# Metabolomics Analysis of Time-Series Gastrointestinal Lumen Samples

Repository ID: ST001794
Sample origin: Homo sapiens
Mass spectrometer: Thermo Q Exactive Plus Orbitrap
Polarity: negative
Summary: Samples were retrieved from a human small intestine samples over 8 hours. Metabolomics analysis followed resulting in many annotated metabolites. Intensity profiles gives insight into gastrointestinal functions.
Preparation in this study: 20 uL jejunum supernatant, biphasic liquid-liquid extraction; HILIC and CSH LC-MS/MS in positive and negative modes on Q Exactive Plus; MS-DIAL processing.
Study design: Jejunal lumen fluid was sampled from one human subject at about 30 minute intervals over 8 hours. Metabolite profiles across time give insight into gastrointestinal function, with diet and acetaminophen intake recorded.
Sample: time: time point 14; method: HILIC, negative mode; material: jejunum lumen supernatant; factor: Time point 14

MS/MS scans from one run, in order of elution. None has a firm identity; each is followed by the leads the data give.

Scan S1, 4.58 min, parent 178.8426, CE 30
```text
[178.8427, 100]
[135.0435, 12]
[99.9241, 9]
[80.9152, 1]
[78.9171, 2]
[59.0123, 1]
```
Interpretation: Reads as inorganic or metal-containing ion. Estimated probability 0.80.

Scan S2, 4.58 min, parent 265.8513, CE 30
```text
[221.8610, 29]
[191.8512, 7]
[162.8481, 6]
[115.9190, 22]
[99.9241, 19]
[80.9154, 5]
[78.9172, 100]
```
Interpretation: Reads as inorganic or metal-containing ion. Estimated probability 0.80.

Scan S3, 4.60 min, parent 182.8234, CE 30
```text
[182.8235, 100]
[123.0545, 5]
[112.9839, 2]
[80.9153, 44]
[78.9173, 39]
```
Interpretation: Reads as inorganic or metal-containing ion. Estimated probability 0.80.

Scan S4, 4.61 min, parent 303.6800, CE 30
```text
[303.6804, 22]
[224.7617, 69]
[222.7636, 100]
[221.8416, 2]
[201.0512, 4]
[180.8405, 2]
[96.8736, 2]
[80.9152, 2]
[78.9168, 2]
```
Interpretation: Reads as inorganic or metal-containing ion. This scan alone may not settle the call. Estimated probability 0.78.

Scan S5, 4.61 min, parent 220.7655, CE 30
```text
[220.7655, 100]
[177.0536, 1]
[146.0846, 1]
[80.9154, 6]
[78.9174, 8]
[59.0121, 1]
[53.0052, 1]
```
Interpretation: Reads as inorganic or metal-containing ion. This scan alone may not settle the call. Estimated probability 0.78.

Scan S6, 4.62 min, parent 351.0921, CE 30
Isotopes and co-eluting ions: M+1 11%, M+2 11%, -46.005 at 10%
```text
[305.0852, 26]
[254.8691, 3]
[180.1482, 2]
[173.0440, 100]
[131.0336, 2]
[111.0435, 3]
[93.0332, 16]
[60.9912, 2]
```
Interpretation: Tentative composition C13H19O11-. Estimated probability 0.64.
Peak assignments: m/z 93.0332 C6H5O-; m/z 173.0440 C7H9O5-; m/z 305.0852 C12H17O9- (loss of CH2O2)

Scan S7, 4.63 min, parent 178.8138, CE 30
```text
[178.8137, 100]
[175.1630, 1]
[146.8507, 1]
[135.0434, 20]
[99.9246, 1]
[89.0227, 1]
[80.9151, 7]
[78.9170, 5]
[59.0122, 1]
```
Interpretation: Reads as inorganic or metal-containing ion. Estimated probability 0.80. The spectrum may be mixed.

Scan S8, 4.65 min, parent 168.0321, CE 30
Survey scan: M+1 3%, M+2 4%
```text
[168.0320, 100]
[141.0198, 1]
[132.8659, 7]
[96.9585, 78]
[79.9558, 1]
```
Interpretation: C4H10NO4S-; most likely C4H11NO4S as [M-H]-. No structure assigned. Likely class: Organic sulfuric acids and derivatives. This scan alone may not settle the call. Estimated probability 0.92.
Peak assignments: m/z 96.9585 HO4S- (loss of C4H9N); m/z 168.0320 C4H10NO4S- precursor

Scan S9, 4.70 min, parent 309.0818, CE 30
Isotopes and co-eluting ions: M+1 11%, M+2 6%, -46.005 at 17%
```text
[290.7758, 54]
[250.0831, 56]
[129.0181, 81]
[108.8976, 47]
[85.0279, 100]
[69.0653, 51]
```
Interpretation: Tentative composition C11H17O10-. This scan alone may not settle the call.

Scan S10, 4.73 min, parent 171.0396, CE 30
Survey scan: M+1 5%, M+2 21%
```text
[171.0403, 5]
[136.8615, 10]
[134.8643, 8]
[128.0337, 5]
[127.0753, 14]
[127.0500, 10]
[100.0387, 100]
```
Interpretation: [M-H]- of C6H8N2O4; best candidate, uncertain: hydantoin-5-propionic acid, O=C(O)CCC1NC(=O)NC1=O. Estimated probability 0.68.
Peak assignments: m/z 100.0387 C4H6NO2- (loss of C2HNO2); m/z 127.0500 C5H7N2O2- (loss of CO2); m/z 128.0337 C5H6NO3- (loss of HNCO); m/z 171.0403 C6H7N2O4- precursor
Possible structures for C6H8N2O4 [M-H]- (probability): hydantoin-5-propionic acid, O=C(O)CCC1NC(=O)NC1=O, p=0.68; 2-(4-methyl-2,5-dioxoimidazolidin-4-yl)acetic acid, CC1(CC(=O)O)NC(=O)NC1=O, p=0.04; none of these, p=0.28

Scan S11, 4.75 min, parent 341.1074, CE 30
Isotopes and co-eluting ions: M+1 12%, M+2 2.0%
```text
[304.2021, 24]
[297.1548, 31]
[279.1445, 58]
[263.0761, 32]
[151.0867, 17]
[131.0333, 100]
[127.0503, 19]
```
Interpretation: Tentative composition C12H21O11-. This scan alone may not settle the call. Much of the strong signal is not assigned to this ion.

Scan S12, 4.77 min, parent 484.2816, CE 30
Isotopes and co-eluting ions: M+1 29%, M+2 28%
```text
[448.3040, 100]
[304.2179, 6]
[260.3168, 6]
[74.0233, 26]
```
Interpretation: Likely Glycoursodeoxycholic acid, CC(CCC(=O)NCC(=O)O)C1CCC2C3C(O)CC4CC(O)CCC4(C)C3CCC12C or a close isomer (C26H43NO5, [M+Cl]-). Estimated probability 0.77.
Peak assignments: m/z 74.0233 C2H4NO2-; m/z 448.3040 C26H42NO5- (loss of HCl)
Possible structures for C26H43NO5 [M+Cl]- (probability): Glycoursodeoxycholic acid, CC(CCC(=O)NCC(=O)O)C1CCC2C3C(O)CC4CC(O)CCC4(C)C3CCC12C, p=0.26; Glycohyodeoxycholic acid, CC(CCC(=O)NCC(=O)O)C1CCC2C3CC(O)C4CC(O)CCC4(C)C3CCC12C, p=0.09; glycodeoxycholic acid, CC(CCC(=O)NCC(=O)O)C1CCC2C3CCC4CC(O)CCC4(C)C3CC(O)C12C, p=0.09; none of these, p=0.56

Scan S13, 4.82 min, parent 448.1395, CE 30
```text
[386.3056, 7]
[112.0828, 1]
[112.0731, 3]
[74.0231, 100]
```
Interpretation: Reads as multiply charged ion. Another ion of the same compound would help confirm this. Estimated probability 0.90.

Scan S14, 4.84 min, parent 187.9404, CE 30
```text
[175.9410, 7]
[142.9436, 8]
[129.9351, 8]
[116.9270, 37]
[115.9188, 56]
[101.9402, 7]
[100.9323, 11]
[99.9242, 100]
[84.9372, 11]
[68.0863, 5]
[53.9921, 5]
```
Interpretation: Reads as inorganic or metal-containing ion. Estimated probability 0.80.

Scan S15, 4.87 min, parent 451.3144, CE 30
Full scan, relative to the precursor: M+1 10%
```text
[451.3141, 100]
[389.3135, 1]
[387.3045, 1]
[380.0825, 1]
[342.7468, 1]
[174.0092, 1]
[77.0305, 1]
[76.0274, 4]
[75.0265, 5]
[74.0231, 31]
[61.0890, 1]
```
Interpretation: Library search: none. Candidate ion formulas, none certain: C25H43N2O5- (score 0.16, explains 59%). Small ions: 74.0231 C2H4NO2-.

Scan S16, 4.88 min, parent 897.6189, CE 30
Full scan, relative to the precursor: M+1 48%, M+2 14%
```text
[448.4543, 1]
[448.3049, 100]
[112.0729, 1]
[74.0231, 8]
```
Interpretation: Tentative composition C52H85N2O10-. Estimated probability 0.76.
Peak assignments: m/z 74.0231 C2H4NO2-

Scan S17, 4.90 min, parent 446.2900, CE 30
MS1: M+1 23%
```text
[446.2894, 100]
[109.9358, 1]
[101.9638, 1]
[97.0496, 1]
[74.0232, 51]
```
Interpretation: C26H40NO5-; most likely C26H41NO5 as [M-H]-. No structure assigned. Estimated probability 0.79.
Peak assignments: m/z 74.0232 C2H4NO2-; m/z 446.2894 C26H40NO5- precursor
Possible structures for C26H41NO5 [M-H]- (probability): 7-oxo-glycolithocholate, CC(CCC(=O)NCC(=O)O)C1CCC2C3C(=O)CC4CC(O)CCC4(C)C3CCC12C, p=0.30; CC(CCC(=O)NCC(=O)O)C1CCC2C3CCC4CC(O)CCC4(C)C3CC(=O)C12C (in silico), p=0.04; none of these, p=0.66

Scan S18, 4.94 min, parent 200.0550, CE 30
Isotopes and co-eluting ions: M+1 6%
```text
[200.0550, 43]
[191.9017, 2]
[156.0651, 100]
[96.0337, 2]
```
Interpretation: Tentative composition C8H10NO5-. Estimated probability 0.68.
Peak assignments: m/z 156.0651 C7H10NO3- (loss of CO2); m/z 200.0550 C8H10NO5- precursor

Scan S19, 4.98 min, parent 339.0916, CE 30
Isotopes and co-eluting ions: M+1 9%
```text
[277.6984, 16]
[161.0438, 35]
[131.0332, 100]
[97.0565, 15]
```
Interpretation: Tentative composition C12H19O11-. Estimated probability 0.89.
Peak assignments: m/z 131.0332 C5H7O4-; m/z 161.0438 C6H9O5-
